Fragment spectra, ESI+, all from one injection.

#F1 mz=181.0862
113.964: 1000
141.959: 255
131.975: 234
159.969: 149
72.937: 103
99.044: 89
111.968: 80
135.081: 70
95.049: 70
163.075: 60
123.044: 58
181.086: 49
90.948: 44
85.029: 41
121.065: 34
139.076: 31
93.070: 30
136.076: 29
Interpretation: Ion formula probably C10H13O3+. Some main peaks are unassigned, so the spectrum may be mixed. Elutes at 0.8 min.

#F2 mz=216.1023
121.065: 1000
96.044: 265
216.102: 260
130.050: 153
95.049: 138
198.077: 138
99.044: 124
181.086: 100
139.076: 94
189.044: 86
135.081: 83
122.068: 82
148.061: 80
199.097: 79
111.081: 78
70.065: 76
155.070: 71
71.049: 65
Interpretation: Ion formula probably C13H14NO2+. Estimated probability 0.62. Elutes at 0.8 min.
Annotated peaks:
  216.102: C13H14NO2+ (precursor)
  139.076: C8H11O2+ loss of C5H3N
  135.081: C9H11O+ loss of C4H3NO
  121.065: C8H9O+ loss of C5H5NO
  111.081: C7H11O+ loss of C6H3NO
  99.044: C5H7O2+ loss of C8H7N
  96.044: C5H6NO+ loss of C8H8O
  95.049: C6H7O+ loss of C7H7NO
  71.049: C4H7O+ loss of C9H7NO
  70.065: C4H8N+ loss of C9H6O2

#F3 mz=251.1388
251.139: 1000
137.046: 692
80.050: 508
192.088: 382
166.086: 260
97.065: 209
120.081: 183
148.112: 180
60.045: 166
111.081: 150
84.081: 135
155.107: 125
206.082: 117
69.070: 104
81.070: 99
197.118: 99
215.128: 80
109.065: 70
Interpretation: Ion formula probably C13H19N2O3+. A better scan would help confirm this. Estimated probability 0.72. Elutes at 0.8 min.
Annotated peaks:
  251.139: C13H19N2O3+ (precursor)
  206.082: C11H12NO3+ loss of C2H7N
  197.118: C11H17O3+ loss of C2H2N2
  166.086: C9H12NO2+ loss of C4H7NO
  155.107: C9H15O2+ loss of C4H4N2O
  148.112: C10H14N+ loss of C3H5NO3
  120.081: C8H10N+ loss of C5H9NO3
  111.081: C7H11O+ loss of C6H8N2O2
  109.065: C7H9O+ loss of C6H10N2O2
  97.065: C6H9O+ loss of C7H10N2O2
  84.081: C5H10N+ loss of C8H9NO3
  81.070: C6H9+ loss of C7H10N2O3
  80.050: C5H6N+ loss of C8H13NO3
  69.070: C5H9+ loss of C8H10N2O3
  60.045: C2H6NO+ loss of C11H13NO2

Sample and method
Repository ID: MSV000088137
